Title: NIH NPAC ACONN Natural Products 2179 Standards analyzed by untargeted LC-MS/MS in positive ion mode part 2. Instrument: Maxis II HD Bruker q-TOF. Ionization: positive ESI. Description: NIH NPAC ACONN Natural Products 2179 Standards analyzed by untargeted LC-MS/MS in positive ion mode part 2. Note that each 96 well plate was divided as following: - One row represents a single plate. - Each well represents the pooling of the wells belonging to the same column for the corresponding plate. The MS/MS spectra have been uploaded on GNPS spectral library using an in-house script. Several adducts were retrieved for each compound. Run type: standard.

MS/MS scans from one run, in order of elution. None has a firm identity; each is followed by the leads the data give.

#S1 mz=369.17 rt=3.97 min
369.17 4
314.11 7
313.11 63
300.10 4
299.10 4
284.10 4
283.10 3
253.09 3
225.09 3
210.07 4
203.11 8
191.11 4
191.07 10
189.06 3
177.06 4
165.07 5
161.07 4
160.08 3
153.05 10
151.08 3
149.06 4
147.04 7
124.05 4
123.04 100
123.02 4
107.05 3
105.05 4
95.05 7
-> Best ion formula, uncertain: C22H25O5+.

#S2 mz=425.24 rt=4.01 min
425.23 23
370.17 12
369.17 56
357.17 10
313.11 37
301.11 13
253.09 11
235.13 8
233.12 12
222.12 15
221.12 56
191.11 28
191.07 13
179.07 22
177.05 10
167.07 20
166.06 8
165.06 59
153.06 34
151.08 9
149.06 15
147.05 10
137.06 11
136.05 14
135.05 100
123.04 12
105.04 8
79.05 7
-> Assigned ions: 165.06 C9H9O3+, 135.05 C8H7O2+. [M+H]+ of C26H32O5; a weak lead is Licoricidin, COc1c(CC=C(C)C)c(O)cc2c1CC(c1ccc(O)c(CC=C(C)C)c1O)CO2 or something close to it.
Possible structures for C26H32O5 [M+H]+ (probability): Licoricidin, COc1c(CC=C(C)C)c(O)cc2c1CC(c1ccc(O)c(CC=C(C)C)c1O)CO2, p=0.22; other, p=0.78

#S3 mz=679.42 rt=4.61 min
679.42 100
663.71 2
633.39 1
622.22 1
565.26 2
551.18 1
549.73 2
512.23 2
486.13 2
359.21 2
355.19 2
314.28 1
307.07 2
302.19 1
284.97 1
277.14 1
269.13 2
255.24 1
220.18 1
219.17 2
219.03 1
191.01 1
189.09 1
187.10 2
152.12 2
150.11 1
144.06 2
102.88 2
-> Composition C39H60NaO8+; not identified further. Another ion of the same compound would help confirm this.
